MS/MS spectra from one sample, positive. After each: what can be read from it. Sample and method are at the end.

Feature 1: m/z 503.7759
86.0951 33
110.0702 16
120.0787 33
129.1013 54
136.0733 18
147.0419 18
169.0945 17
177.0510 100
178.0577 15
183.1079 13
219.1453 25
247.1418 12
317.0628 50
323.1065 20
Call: No annotation. Eluted at 3.1 min.

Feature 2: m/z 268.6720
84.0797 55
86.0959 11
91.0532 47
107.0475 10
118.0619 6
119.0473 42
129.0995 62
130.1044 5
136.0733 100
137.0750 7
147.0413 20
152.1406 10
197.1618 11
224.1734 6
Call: Unknown. Eluted at 3.1 min.

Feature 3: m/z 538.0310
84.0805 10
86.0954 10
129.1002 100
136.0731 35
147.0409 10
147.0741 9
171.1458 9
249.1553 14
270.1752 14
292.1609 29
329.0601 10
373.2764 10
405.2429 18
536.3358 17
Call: Fragments with one fitting formula: 86.0954 C5H12N+, 84.0805 C5H10N+. Eluted at 3.1 min.

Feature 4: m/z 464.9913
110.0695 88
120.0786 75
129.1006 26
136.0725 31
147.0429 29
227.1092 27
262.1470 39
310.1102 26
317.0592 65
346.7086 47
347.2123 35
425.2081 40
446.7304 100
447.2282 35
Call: Not annotated. Eluted at 3.1 min.

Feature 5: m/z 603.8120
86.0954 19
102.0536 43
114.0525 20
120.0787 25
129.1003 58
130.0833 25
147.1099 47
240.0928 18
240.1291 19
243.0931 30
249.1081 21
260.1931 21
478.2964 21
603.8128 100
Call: Fragments with one fitting formula: 86.0954 C5H12N+. Eluted at 3.1 min.

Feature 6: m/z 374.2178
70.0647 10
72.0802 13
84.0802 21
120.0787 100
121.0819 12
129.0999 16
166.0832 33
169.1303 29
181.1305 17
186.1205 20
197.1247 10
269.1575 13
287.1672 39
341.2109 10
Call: Fragments with one fitting formula: 84.0802 C5H10N+, 72.0802 C4H10N+, 70.0647 C4H8N+. Eluted at 3.2 min.

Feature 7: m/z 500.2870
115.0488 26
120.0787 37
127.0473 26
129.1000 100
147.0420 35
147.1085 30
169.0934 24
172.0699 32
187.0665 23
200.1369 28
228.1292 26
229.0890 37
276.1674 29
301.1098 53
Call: Unassigned. Eluted at 3.2 min.

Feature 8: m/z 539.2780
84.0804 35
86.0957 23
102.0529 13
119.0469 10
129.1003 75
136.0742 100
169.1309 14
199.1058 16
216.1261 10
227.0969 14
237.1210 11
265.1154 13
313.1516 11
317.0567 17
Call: Fragments with one fitting formula: 86.0957 C5H12N+, 84.0804 C5H10N+. Eluted at 3.2 min.

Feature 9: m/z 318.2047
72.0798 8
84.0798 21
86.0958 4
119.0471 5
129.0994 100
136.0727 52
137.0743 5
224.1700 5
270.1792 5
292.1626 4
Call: Ion formula probably C14H28N3O5+. The call may need more than this one scan. Eluted at 3.2 min.

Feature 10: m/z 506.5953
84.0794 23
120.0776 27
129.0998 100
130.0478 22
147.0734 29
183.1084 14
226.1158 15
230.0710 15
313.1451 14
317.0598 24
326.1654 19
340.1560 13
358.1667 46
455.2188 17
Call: Not annotated. Eluted at 3.2 min.

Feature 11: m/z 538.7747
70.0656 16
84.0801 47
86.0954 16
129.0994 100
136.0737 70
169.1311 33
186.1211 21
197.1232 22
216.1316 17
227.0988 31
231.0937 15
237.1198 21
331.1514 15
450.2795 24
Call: Fragments with one fitting formula: 86.0954 C5H12N+, 84.0801 C5H10N+, 70.0656 C4H8N+. Eluted at 3.3 min.

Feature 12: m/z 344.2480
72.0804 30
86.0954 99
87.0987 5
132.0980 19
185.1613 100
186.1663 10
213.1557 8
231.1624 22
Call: Fragments with one fitting formula: 86.0954 C5H12N+, 72.0804 C4H10N+. Eluted at 3.3 min.

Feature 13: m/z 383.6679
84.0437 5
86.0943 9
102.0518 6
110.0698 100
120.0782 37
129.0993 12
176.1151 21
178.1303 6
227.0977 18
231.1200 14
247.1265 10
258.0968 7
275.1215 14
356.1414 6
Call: Fragments with one fitting formula: 84.0437 C4H6NO+. Eluted at 3.3 min.

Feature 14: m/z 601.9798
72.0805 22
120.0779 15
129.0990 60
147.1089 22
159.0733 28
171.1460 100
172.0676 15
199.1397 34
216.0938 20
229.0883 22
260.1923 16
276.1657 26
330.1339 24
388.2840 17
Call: Fragments with one fitting formula: 72.0805 C4H10N+. Eluted at 3.3 min.

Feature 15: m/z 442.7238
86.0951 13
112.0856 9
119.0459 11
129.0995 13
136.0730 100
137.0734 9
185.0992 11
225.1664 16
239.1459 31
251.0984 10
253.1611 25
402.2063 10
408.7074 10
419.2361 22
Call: No annotation. Eluted at 3.3 min.

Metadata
Organism: Solanum tuberosum
Acquired on: maXis
Preparation in this study: C18 reversed-phase UHPLC on a Bruker maXis Impact, positive polarity, LC-MS and LC-MS/MS.
Run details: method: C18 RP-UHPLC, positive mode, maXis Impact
Dataset: Food potato 2018
